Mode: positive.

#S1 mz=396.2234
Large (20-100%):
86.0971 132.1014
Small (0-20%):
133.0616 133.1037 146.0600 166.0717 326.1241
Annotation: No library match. Formula candidates: C17H34NO9+ (72% of fragment height); C18H38NO4S2+ (81% of fragment height). Fragments with one fitting formula: 86.0971 C5H12N+. Possible markers: 86.0971 (leucine or isoleucine immonium). tR 0.4 min.

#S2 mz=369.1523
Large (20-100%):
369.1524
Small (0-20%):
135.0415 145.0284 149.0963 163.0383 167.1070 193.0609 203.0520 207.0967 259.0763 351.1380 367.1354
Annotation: Tentative composition C16H26NaO8+. tR 3.0 min.
Peak formulas, by exact mass: m/z 135.0415 C6H8NaO2+ | m/z 145.0284 C9H5O2+ | m/z 149.0963 C10H13O+ | m/z 163.0383 C9H7O3+ | m/z 167.1070 C10H15O2+ | m/z 203.0520 C6H12NaO6+ loss of C10H14O2 | m/z 369.1524 C16H26NaO8+ precursor

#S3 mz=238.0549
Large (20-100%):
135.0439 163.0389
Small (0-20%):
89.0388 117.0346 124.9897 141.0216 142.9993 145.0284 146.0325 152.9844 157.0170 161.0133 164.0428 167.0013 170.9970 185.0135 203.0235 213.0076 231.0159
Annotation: Probably not a sample metabolite as such: calcium adduct ion, CaC7H18O4S+. tR 2.2 min.

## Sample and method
Source given for the study: food metagenome
MS platform: maXis
Material: dill
Method: dilution 1x
Study: GFOP - subsets - Qemistree
Tags: food, global foodomics
MassIVE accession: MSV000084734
